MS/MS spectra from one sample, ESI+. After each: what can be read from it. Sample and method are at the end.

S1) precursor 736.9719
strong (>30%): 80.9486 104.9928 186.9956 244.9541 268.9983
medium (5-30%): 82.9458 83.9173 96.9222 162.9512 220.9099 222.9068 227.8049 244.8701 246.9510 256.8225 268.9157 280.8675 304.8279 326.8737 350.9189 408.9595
Reads as salt cluster ion (C16H24O16ClNa10+). The spectrum may be mixed. Retention time: 15 s. Energy setting: 30.

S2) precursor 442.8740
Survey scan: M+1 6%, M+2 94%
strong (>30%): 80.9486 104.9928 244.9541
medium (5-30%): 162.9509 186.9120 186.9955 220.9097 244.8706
Reads as inorganic or metal-containing ion. Retention time: 16 s. Energy setting: 30.

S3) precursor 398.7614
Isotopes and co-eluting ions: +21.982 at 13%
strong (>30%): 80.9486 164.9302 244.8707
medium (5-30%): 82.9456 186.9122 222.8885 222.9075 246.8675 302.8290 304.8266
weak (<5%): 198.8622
Reads as inorganic or metal-containing ion. Retention time: 16 s. Energy setting: 30.

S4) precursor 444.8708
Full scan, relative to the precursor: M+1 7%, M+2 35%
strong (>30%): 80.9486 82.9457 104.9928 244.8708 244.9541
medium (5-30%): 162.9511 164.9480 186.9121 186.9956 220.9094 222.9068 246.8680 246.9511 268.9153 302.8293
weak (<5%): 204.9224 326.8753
Reads as inorganic or metal-containing ion. Retention time: 16 s. Energy setting: 30.

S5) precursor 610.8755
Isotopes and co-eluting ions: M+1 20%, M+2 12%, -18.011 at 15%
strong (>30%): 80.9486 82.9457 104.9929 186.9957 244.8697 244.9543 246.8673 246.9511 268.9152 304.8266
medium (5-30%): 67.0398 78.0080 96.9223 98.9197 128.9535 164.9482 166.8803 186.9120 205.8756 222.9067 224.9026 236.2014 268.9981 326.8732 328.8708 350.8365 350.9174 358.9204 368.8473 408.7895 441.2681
Reads as inorganic or metal-containing ion. Retention time: 16 s. Energy setting: 30.

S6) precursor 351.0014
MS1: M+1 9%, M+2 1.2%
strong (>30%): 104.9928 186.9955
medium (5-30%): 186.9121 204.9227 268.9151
Reads as salt cluster ion (C8H12O8Na5+). Retention time: 17 s. Energy setting: 30.

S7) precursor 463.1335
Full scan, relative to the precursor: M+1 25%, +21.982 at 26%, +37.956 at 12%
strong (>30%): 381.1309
Candidate ion formulas, none certain: C33H19O3+ (score 0.15, explains 50%). Retention time: 20 s. Energy setting: 30.

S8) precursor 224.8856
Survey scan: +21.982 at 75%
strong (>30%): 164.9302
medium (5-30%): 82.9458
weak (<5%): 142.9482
Reads as inorganic or metal-containing ion. Retention time: 25 s. Energy setting: 30.

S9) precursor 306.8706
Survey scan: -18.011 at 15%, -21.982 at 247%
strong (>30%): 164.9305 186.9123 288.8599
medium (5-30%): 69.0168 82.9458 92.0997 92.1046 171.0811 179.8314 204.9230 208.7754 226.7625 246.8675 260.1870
Reads as inorganic or metal-containing ion. Retention time: 25 s. Energy setting: 30.

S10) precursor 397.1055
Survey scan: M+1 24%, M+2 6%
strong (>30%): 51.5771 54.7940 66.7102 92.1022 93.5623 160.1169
The ion is C20H22KO6+. Another ion of the same compound would help confirm this. Some main peaks are unassigned, so the spectrum may be mixed. Retention time: 45 s. Energy setting: 30.

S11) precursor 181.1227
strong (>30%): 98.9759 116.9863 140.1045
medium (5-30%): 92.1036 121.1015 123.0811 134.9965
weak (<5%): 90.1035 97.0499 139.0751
Best ion formula, uncertain: C11H17O2+. This spectrum alone may not be enough to confirm it. Some main peaks are unassigned, so the spectrum may be mixed. The spectrum may be mixed. Retention time: 55 s. Energy setting: 30.

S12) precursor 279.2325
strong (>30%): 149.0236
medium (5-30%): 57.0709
Best ion formula, uncertain: C18H31O2+. Another ion of the same compound would help confirm this. Some main peaks are unassigned, so the spectrum may be mixed. The spectrum may be mixed. Retention time: 74 s. Energy setting: 30.

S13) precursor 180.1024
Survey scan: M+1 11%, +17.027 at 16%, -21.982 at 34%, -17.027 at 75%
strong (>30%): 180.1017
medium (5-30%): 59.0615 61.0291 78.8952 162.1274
Best ion formula, uncertain: C10H14NO2+. Retention time: 76 s. Energy setting: 30.

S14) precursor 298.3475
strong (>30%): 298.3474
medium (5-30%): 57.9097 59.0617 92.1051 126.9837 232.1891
Best ion formula, uncertain: C20H44N+. The spectrum may be mixed. Retention time: 77 s. Energy setting: 30.

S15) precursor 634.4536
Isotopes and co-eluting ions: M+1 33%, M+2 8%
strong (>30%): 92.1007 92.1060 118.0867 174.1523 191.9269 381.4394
Best ion formula, uncertain: C33H64NO10+. This scan alone may not settle the call. Some main peaks are unassigned, so the spectrum may be mixed. Retention time: 80 s. Energy setting: 30.

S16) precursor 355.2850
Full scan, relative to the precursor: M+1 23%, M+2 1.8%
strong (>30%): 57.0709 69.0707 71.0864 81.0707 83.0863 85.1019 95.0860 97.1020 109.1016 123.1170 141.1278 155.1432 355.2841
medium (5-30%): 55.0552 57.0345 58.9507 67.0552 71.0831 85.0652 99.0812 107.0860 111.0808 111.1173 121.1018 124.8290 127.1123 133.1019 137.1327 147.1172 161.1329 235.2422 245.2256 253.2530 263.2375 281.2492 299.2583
Candidate ion formulas, none certain: C21H39O4+ (score 0.86, explains 80%). If right, neutral C21H38O4, [M+H]+. Assuming C21H39O4+: main product ions: 281.2492 C18H33O2+, 263.2375 C18H31O+, 253.2530 C17H33O+, 161.1329 C12H17+, 155.1432 C10H19O+, 147.1172 C11H15+, 141.1278 C9H17O+, 137.1327 C10H17+, 133.1019 C10H13+, 127.1123 C8H15O+, 123.1170 C9H15+, 121.1018 C9H13+, 111.1173 C8H15+, 111.0808 C7H11O+, 109.1016 C8H13+, 107.0860 C8H11+, 99.0812 C6H11O+, 97.1020 C7H13+, 95.0860 C7H11+, 85.1019 C6H13+, 85.0652 C5H9O+, 83.0863 C6H11+, 81.0707 C6H9+, 71.0864 C5H11+, 69.0707 C5H9+, 67.0552 C5H7+, 57.0709 C4H9+, 57.0345 C3H5O+, 55.0552 C4H7+. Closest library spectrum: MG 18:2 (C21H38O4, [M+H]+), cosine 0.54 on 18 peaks; too weak to name it. Retention time: 85 s. Energy setting: 30.

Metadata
Species: Homo sapiens
Acquired on: Thermo Q Exactive Orbitrap
Material: melanoma cells
Extract: methanol
Strain: A375
Method: positive ion mode, C18 reversed phase
Run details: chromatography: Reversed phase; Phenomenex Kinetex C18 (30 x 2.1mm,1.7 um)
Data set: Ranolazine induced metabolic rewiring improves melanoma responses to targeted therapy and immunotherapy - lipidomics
